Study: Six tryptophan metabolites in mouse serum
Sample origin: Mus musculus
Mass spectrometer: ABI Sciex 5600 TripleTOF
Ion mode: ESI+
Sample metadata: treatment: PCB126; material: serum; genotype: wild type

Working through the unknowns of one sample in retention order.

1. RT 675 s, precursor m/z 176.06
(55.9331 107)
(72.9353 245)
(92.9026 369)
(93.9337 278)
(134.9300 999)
Likely inorganic or metal-containing ion. A better scan would help confirm this. (p = 0.78)

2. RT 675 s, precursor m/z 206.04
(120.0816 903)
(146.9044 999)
Likely inorganic or metal-containing ion. A better scan would help confirm this. (p = 0.78)

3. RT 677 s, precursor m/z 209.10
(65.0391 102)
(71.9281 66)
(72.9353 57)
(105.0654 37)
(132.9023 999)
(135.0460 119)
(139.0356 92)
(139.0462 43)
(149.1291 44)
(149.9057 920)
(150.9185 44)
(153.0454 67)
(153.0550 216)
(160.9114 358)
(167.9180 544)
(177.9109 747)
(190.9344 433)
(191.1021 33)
Likely inorganic or metal-containing ion. (p = 0.80)

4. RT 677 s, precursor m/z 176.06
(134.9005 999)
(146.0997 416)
Likely inorganic or metal-containing ion. A better scan would help confirm this. (p = 0.78)

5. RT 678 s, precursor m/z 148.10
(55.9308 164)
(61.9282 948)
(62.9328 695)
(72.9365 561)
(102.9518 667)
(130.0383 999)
Likely inorganic or metal-containing ion. A better scan would help confirm this. (p = 0.78)

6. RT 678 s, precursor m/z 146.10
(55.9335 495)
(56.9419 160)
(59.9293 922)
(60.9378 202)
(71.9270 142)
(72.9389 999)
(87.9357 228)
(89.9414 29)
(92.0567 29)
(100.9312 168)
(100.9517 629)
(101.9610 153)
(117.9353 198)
Likely inorganic or metal-containing ion. (p = 0.80)

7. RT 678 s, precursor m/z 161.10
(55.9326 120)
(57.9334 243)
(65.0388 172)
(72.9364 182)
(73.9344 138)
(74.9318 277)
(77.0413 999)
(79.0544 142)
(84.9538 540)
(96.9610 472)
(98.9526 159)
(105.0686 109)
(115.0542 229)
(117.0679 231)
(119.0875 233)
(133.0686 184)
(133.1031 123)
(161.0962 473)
Likely inorganic or metal-containing ion. A better scan would help confirm this. (p = 0.78)

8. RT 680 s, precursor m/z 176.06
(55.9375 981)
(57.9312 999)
Likely inorganic or metal-containing ion. A better scan would help confirm this. (p = 0.78)

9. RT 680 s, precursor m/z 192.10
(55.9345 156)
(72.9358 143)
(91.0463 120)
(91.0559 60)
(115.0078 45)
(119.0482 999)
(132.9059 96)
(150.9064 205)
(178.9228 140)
Likely inorganic or metal-containing ion. A better scan would help confirm this. (p = 0.78)

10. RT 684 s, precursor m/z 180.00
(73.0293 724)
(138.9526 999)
Likely inorganic or metal-containing ion. A better scan would help confirm this. (p = 0.78)

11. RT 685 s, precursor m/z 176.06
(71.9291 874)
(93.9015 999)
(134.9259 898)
Likely inorganic or metal-containing ion. A better scan would help confirm this. (p = 0.78)

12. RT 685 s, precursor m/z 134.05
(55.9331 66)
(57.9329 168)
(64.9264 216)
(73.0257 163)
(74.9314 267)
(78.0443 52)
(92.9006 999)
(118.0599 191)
Likely inorganic or metal-containing ion. (p = 0.80)

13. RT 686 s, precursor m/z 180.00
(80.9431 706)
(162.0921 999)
Likely inorganic or metal-containing ion. A better scan would help confirm this. (p = 0.78)

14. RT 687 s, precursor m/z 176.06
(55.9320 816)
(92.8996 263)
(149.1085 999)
Likely inorganic or metal-containing ion. A better scan would help confirm this. (p = 0.78)

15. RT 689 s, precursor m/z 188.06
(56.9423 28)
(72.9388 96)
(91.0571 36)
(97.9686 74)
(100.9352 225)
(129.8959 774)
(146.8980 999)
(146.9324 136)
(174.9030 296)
Likely inorganic or metal-containing ion. (p = 0.80)

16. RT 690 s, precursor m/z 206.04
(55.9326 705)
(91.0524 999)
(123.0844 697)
Likely inorganic or metal-containing ion. A better scan would help confirm this. (p = 0.78)

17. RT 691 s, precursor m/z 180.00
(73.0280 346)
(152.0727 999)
Likely inorganic or metal-containing ion. A better scan would help confirm this. (p = 0.78)

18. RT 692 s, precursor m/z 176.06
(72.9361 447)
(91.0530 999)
Likely inorganic or metal-containing ion. A better scan would help confirm this. (p = 0.78)

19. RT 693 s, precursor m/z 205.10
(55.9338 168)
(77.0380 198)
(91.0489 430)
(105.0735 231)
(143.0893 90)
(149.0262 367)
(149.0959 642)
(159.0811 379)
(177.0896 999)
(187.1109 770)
Likely inorganic or metal-containing ion. A better scan would help confirm this. (p = 0.78)

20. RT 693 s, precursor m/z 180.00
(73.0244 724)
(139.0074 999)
Likely inorganic or metal-containing ion. A better scan would help confirm this. (p = 0.78)

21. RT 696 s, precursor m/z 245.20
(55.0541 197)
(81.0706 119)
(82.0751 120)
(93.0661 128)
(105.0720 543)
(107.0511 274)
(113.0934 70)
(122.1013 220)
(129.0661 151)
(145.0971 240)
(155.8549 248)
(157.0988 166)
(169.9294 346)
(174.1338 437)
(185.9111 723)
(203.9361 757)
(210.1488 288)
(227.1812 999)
Likely inorganic or metal-containing ion. A better scan would help confirm this. (p = 0.78)

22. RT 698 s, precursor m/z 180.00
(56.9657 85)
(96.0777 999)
Likely inorganic or metal-containing ion. A better scan would help confirm this. (p = 0.78)

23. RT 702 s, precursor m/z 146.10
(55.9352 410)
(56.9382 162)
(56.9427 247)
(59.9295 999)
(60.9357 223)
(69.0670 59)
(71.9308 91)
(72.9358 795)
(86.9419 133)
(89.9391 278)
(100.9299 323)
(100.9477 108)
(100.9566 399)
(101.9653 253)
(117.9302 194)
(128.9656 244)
Likely inorganic or metal-containing ion. (p = 0.80)

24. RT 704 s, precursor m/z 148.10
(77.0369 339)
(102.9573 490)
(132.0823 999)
Likely inorganic or metal-containing ion. A better scan would help confirm this. (p = 0.78)

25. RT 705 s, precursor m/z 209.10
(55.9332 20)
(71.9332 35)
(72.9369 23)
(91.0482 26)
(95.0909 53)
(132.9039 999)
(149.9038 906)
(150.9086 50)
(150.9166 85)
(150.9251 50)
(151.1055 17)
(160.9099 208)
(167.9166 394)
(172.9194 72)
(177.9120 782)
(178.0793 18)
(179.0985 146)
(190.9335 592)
Likely inorganic or metal-containing ion. (p = 0.80)
